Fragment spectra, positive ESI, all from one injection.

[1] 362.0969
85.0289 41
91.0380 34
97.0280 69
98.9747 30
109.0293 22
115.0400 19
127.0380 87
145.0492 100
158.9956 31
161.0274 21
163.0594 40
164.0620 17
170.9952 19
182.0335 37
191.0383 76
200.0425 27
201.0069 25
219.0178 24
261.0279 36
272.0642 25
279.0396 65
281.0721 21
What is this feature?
Neutral losses: C6H10O5 to 200.0425, C6H12O6 to 182.0335. Low-mass fragments fit 91.0380 C3H7O3+, 85.0289 C4H5O2+. Elutes at 38 s.

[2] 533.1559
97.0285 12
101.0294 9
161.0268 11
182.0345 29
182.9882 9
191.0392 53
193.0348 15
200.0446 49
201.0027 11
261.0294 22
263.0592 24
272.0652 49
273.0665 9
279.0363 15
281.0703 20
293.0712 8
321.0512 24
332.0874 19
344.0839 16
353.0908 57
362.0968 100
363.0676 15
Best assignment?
Neutral losses: C6H12O6 to 353.0908. Elutes at 39 s.

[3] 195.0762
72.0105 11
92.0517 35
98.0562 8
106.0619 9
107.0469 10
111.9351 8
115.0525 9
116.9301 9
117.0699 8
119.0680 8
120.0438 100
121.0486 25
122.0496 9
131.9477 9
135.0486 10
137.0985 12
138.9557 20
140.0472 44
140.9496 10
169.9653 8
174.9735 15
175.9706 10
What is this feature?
[M+H]+ of C9H10N2O3; best candidate, uncertain: 4-Aminohippuric acid, Nc1ccc(C(=O)NCC(=O)O)cc1. Likely class: Benzene and substituted derivatives. Elutes at 47 s.
Candidates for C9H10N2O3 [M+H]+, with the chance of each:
- 4-Aminohippuric acid, Nc1ccc(C(=O)NCC(=O)O)cc1, p=0.58
- 4-pyridylacetylglycine, O=C(O)CNC(=O)Cc1ccncc1, p=0.05
- not listed, p=0.37
Assigned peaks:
- m/z 120.0438 C7H6NO+ (C2H5NO2 lost)

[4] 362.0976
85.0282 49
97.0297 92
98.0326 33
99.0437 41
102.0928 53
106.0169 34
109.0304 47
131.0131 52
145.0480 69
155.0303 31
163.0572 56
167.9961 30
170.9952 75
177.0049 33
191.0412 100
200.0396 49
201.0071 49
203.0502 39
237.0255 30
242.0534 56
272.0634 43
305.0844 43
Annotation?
Low-mass fragments fit 102.0928 C5H12NO+. Elutes at 70 s.

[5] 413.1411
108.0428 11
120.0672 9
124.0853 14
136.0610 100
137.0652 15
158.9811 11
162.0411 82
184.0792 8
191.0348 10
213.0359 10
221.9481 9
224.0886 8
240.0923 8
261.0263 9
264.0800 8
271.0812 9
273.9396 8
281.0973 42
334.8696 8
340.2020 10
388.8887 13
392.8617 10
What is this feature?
[M+H]+ of C15H20N6O8, probably N6-Threonylcarbamoyladenosine, CC(O)C(NC(=O)Nc1ncnc2c1ncn2C1OC(CO)C(O)C1O)C(=O)O. Likely class: Purine nucleosides. Elutes at 129 s.
Candidates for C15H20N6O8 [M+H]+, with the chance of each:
- N6-Threonylcarbamoyladenosine, CC(O)C(NC(=O)Nc1ncnc2c1ncn2C1OC(CO)C(O)C1O)C(=O)O, p=0.78
- CC(O)C(NC(=O)Nc1ncnc2nc[nH]c12)C(=O)OC1OC(CO)C(O)C1O, p=0.03
- not listed, p=0.19
Assigned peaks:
- m/z 264.0800 C8H14N3O7+
- m/z 240.0923 C5H14N5O6+
- m/z 224.0886 C6H14N3O6+
- m/z 124.0853 C6H10N3+
- m/z 120.0672 C4H10NO3+ (piece *NC(C(=O)O)C(C)O)

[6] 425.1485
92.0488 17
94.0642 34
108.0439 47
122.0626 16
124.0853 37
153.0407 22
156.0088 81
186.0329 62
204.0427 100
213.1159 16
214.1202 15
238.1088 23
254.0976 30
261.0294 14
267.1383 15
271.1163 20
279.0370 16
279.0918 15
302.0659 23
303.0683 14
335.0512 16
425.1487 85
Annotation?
Best ion formula, uncertain: C18H25N4O6S+. Elutes at 157 s.
Candidates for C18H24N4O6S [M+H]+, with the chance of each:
- Cc1cc(C)nc(NS(=O)(=O)c2ccc(NC3OC(C)C(O)C(O)C3O)cc2)n1 (in silico), p=0.15
- not listed, p=0.85
Assigned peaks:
- m/z 425.1487 C18H25N4O6S+ precursor
- m/z 303.0683 C16H15O4S+
- m/z 279.0918 C12H15N4O2S+
- m/z 261.0294 C7H9N4O5S+
- m/z 213.1159 C9H17N4S+
- m/z 124.0853 C6H10N3+
- m/z 122.0626 C4H12NOS+
- m/z 108.0439 C6H6NO+
- m/z 94.0642 C6H8N+
- m/z 92.0488 C6H6N+

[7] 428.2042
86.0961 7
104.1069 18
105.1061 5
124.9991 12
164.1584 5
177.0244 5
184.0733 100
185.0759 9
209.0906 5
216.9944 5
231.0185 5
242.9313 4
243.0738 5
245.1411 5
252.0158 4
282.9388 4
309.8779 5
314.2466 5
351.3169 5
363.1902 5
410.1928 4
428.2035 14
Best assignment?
Tentatively the lipid LPC 9:1;O2 (C17H34NO9P, [M+H]+). This scan alone may not settle the call. Elutes at 178 s.
Assigned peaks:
- m/z 428.2035 C17H35NO9P+ precursor
- m/z 410.1928 C17H33NO8P+ (H2O lost)
- m/z 231.0185 C12H8O3P+
- m/z 184.0733 C5H15NO4P+
- m/z 124.9991 C2H6O4P+
- m/z 104.1069 C5H14NO+
- m/z 86.0961 C5H12N+

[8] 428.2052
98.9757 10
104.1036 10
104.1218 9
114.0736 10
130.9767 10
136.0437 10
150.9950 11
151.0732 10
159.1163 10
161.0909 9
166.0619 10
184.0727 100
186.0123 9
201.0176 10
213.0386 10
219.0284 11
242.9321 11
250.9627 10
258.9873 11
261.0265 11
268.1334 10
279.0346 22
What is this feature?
Tentatively the lipid LPC 9:1;O2 (C17H34NO9P, [M+H]+). This scan alone may not settle the call. Elutes at 180 s.
Assigned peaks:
- m/z 268.1334 C10H23NO5P+
- m/z 213.0386 C9H9O6+
- m/z 184.0727 C5H15NO4P+
- m/z 166.0619 C5H13NO3P+
- m/z 159.1163 C12H15+

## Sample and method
Organism: Homo sapiens
Mass spectrometer: maXis
Study design: Human breast milk was extracted with different solvents (methanol and ethanol at 50% and 80%) to compare extraction efficiency. Samples were analysed by C18 reversed-phase UHPLC-MS/MS in positive mode.
Method: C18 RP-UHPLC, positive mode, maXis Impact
Material: breast milk
Extract: 80% ethanol
Study: Breast Milk metabolomics - Solvent Screen - take 2
Keywords: human samples, breast milk
